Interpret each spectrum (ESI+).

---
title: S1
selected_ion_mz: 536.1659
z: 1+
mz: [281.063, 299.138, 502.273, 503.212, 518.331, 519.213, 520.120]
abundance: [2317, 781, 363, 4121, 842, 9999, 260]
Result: Reads as siloxane background ion. This scan alone may not settle the call. Estimated probability 0.93. Observed at 1.5 min.

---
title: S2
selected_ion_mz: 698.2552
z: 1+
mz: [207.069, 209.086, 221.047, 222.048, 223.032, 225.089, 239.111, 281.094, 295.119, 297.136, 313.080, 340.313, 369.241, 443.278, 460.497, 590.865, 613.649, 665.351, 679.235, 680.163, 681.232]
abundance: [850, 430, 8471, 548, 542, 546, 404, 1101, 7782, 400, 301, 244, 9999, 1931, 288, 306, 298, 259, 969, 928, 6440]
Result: Reads as siloxane background ion. This scan alone may not settle the call. Estimated probability 0.93. Observed at 1.5 min.

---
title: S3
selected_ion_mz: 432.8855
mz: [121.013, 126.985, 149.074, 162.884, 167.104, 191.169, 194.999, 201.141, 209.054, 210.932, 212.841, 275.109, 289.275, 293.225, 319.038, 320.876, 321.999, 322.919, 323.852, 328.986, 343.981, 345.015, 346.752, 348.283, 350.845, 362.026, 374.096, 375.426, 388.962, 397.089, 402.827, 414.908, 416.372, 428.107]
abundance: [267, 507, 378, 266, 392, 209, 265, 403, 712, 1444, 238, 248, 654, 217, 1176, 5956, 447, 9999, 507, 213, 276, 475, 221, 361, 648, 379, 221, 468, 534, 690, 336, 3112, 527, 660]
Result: Reads as inorganic or metal-containing ion. This scan alone may not settle the call. Estimated probability 0.78. Observed at 1.5 min.

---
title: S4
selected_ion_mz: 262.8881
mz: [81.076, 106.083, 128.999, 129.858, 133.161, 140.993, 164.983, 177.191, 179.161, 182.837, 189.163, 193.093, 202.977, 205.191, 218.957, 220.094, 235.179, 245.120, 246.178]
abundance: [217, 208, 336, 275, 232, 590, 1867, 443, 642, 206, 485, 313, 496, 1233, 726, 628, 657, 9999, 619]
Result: Reads as inorganic or metal-containing ion. This scan alone may not settle the call. Estimated probability 0.78. Observed at 1.6 min.

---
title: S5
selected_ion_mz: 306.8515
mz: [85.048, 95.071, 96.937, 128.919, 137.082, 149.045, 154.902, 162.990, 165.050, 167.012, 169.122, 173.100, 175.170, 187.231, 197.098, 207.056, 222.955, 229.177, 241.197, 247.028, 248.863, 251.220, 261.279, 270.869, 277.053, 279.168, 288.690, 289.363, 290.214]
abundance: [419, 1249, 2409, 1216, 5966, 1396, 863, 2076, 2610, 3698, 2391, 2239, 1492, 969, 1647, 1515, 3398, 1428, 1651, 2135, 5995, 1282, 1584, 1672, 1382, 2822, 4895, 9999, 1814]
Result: Reads as inorganic or metal-containing ion. This scan alone may not settle the call. Estimated probability 0.78. Observed at 1.7 min.

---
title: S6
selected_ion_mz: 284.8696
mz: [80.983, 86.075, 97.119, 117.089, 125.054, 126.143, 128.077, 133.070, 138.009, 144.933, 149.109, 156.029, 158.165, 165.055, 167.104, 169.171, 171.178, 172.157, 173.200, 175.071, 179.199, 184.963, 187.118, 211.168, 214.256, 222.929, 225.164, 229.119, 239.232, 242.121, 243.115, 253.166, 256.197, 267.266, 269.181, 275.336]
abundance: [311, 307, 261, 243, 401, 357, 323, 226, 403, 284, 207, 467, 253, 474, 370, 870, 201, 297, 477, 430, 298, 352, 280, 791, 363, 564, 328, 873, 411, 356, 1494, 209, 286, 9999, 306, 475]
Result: Reads as inorganic or metal-containing ion. This scan alone may not settle the call. Estimated probability 0.78. Observed at 1.8 min.

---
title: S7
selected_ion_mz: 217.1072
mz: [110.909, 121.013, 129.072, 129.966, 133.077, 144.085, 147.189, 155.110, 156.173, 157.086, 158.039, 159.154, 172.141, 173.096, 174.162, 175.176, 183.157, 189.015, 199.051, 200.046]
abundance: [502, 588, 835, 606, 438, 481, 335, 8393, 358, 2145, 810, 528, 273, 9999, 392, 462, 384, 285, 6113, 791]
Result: Best ion formula, uncertain: C10H17O5+. This scan alone may not settle the call. Some main peaks are unassigned, so the spectrum may be mixed. Observed at 1.8 min.

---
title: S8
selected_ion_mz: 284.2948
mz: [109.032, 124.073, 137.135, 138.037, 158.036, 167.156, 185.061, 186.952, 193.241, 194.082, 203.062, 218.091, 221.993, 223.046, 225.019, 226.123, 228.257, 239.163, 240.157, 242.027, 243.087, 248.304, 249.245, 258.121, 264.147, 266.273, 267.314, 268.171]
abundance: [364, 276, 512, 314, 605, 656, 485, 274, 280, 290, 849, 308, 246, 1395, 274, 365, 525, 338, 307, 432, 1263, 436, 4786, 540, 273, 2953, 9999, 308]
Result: Best ion formula, uncertain: C18H38NO+. Observed at 1.8 min.

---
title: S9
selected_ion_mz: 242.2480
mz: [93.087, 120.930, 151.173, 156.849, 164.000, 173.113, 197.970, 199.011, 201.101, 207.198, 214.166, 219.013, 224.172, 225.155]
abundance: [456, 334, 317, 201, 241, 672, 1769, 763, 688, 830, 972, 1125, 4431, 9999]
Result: Best ion formula, uncertain: C15H32NO+. This scan alone may not settle the call. Some main peaks are unassigned, so the spectrum may be mixed. Observed at 1.8 min.

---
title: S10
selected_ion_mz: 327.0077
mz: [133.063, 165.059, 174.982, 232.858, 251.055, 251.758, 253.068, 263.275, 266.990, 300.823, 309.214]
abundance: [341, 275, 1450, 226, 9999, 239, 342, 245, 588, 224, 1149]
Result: The ion is C9H19Cl3O4P+. This scan alone may not settle the call. Some main peaks are unassigned, so the spectrum may be mixed. Observed at 1.9 min.

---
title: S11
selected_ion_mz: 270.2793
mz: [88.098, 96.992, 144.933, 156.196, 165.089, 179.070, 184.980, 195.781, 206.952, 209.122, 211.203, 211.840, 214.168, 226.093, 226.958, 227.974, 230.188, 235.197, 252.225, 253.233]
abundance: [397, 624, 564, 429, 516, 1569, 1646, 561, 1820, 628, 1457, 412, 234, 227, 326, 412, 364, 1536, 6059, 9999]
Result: Best ion formula, uncertain: C17H36NO+. This scan alone may not settle the call. Some main peaks are unassigned, so the spectrum may be mixed. Observed at 2.0 min.

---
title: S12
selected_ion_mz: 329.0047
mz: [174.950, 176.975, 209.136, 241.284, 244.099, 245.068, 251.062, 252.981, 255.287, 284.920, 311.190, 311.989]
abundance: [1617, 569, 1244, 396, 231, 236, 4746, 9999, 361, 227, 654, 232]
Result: Reads as inorganic or metal-containing ion. This scan alone may not settle the call. Estimated probability 0.78. Observed at 2.0 min.

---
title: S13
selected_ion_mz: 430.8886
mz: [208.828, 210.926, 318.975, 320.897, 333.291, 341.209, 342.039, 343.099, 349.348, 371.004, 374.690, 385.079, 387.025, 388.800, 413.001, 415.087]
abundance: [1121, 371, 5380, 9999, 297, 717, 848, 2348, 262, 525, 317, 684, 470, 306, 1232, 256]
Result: Reads as inorganic or metal-containing ion. This scan alone may not settle the call. Estimated probability 0.77. Observed at 2.1 min.

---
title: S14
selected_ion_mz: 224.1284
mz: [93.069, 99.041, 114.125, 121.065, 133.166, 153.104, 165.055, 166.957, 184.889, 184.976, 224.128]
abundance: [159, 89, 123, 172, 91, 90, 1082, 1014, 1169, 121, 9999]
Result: Best ion formula, uncertain: C12H18NO3+. The call may need more than this one scan. Observed at 2.1 min.

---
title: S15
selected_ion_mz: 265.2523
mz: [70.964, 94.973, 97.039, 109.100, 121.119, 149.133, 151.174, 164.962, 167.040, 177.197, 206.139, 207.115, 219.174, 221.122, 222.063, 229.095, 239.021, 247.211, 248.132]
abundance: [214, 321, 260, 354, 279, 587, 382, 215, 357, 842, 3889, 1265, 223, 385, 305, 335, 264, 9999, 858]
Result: The ion is C18H33O+. This scan alone may not settle the call. Some main peaks are unassigned, so the spectrum may be mixed. Observed at 2.1 min.

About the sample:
Organism: Homo sapiens
MS platform: LTQ Orbitrap Velos
Preparation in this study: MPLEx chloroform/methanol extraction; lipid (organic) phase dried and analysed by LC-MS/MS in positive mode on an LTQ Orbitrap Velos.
Method: lipidomics, positive mode
Material: Calu-3 2B4 cells
Time: 12 hours
Treatment: MERS-CoV delta16 mutant infection
Study: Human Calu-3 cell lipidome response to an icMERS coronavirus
